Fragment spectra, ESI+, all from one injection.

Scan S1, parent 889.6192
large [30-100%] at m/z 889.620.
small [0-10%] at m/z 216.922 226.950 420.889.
Tentative composition C46H90NaO14+. A better scan would help confirm this. RT 578 s.

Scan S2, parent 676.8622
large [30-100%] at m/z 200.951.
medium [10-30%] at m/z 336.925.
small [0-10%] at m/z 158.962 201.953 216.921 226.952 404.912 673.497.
Likely inorganic or metal-containing ion. Estimated probability 0.80. RT 590 s.

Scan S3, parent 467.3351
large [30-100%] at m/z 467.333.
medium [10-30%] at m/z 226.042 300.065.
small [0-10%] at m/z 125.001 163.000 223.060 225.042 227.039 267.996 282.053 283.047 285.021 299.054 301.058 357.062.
Likely siloxane background ion. A better scan would help confirm this. Estimated probability 0.93. RT 461 s.

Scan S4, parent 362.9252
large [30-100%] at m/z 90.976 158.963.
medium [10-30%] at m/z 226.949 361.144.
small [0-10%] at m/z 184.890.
Likely inorganic or metal-containing ion. Estimated probability 0.80. RT 611 s.

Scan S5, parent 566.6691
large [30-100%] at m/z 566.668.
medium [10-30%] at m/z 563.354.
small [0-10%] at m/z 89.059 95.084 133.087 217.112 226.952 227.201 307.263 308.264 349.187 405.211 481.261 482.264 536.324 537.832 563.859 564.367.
Likely inorganic or metal-containing ion. A better scan would help confirm this. Estimated probability 0.78. RT 449 s.

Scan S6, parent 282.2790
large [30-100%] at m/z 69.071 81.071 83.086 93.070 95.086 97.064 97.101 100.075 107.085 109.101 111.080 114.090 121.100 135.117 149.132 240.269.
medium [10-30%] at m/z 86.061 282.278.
Tentatively the lipid FA 18:1 amide (C18H35NO, [M+H]+). Estimated probability 0.51. RT 476 s.
Assigned peaks: m/z 282.278 precursor; m/z 240.269 C16H34N+ loss of C2H2O; m/z 149.132 C11H17+; m/z 135.117 C10H15+; m/z 121.100 C9H13+; m/z 111.080 C7H11O+; m/z 109.101 C8H13+; m/z 107.085 C8H11+; m/z 100.075 C5H10NO+; m/z 97.101 C7H13+; m/z 97.064 C6H9O+; m/z 95.086 C7H11+; m/z 93.070 C7H9+; m/z 86.061 C4H8NO+; m/z 83.086 C6H11+; m/z 81.071 C6H9+; m/z 69.071 C5H9+

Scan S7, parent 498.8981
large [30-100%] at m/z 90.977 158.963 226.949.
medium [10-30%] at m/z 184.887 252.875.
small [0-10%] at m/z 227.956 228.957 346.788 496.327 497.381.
Reads as salt cluster ion (C7H3O10F6Na6+). Estimated probability 0.96. RT 577 s.

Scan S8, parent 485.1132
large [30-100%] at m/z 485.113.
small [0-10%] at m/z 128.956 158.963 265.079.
Tentative composition C23H21F3N2NaO3S+. Another ion of the same compound would help confirm this. Estimated probability 0.84. RT 461 s.
Assigned peaks: m/z 485.113 precursor; m/z 158.963 C2HFN2NaO2S+

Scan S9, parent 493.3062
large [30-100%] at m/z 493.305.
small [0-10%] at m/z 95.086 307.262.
Tentative composition C30H41N2O4+. Estimated probability 0.78. RT 473 s.
Assigned peaks: m/z 493.305 precursor; m/z 307.262 C20H35O2+; m/z 95.086 C7H11+

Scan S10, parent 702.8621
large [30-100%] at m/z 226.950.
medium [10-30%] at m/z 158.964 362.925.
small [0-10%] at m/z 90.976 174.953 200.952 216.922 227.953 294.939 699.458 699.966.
Reads as salt cluster ion (C7H14O21P2Na9+). Estimated probability 0.82. RT 604 s.

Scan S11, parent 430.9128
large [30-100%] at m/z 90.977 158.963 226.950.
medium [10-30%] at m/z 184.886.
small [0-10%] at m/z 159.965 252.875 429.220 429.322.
Reads as salt cluster ion (C6H6O12Na7+). Estimated probability 0.84. RT 588 s.

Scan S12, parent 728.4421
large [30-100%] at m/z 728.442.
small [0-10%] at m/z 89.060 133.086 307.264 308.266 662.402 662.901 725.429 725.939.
Fragments with one fitting formula: 133.086 C6H13O3+, 89.060 C4H9O2+. Possible markers: 133.086 (polyethylene glycol unit), 89.060 (polyethylene glycol unit). RT 452 s.

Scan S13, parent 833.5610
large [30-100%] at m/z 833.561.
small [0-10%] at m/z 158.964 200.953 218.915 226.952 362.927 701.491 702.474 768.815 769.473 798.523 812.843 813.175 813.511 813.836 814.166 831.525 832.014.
Tentative composition C42H82NaO14+. Another ion of the same compound would help confirm this. RT 500 s.

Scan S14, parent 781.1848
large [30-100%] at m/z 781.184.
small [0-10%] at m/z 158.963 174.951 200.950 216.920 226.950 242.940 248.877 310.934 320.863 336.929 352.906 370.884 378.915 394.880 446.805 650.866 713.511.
Likely siloxane background ion. A better scan would help confirm this. Estimated probability 0.83. RT 588 s.

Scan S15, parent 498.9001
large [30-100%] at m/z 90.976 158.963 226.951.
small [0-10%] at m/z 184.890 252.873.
Reads as salt cluster ion (C7H3O10F6Na6+). Estimated probability 0.96. RT 619 s.

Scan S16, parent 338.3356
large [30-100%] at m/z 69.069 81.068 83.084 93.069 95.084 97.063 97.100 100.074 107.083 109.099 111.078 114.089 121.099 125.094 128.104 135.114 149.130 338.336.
Not annotated. RT 550 s.

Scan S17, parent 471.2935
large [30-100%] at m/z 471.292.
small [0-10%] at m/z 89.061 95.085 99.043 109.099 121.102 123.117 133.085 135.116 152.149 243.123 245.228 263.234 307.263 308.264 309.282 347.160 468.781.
Tentative composition C25H43O8+. A better scan would help confirm this. RT 474 s.

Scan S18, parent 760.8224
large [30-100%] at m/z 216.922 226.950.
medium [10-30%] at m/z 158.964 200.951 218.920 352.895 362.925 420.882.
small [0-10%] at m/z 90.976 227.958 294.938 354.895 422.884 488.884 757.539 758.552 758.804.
Reads as salt cluster ion (C10H10O20ClNa12+). Estimated probability 0.61. RT 600 s.

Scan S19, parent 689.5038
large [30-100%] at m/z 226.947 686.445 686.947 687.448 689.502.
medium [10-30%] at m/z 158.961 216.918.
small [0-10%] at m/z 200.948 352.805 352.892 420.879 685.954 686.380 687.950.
Likely inorganic or metal-containing ion. Estimated probability 0.80. RT 552 s.

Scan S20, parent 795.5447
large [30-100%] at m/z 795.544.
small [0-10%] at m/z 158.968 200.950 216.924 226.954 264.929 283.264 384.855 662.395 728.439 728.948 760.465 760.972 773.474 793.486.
Tentative composition C39H80NaO14+. Another ion of the same compound would help confirm this. RT 459 s.

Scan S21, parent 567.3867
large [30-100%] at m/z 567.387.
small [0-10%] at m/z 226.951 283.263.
Tentative composition C30H56NaO8+. A better scan would help confirm this. RT 484 s.

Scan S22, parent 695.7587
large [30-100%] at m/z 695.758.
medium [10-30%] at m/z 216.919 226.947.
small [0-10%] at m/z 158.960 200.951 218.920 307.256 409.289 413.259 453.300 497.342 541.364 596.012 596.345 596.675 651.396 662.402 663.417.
Likely inorganic or metal-containing ion. A better scan would help confirm this. Estimated probability 0.78. RT 546 s.

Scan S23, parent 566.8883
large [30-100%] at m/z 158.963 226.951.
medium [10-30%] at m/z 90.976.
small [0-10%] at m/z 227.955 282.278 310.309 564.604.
Likely inorganic or metal-containing ion. Estimated probability 0.80. RT 618 s.

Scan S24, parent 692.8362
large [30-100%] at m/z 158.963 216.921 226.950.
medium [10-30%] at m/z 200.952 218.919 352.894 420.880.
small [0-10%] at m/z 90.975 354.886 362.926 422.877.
Likely inorganic or metal-containing ion. Estimated probability 0.80. RT 598 s.

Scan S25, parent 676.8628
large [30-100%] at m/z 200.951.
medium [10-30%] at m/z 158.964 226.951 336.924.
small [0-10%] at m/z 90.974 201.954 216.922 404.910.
Likely inorganic or metal-containing ion. Estimated probability 0.80. RT 616 s.

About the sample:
Source given for the study: Marine Sediment
MS platform: impact
Study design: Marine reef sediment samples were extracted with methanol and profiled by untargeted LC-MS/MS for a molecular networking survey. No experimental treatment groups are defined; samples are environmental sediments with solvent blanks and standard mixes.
Extract: 50% methanol
Material: marine reef sediment
Method: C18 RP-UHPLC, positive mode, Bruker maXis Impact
Project: SEED Sediment Samples Dec 2018
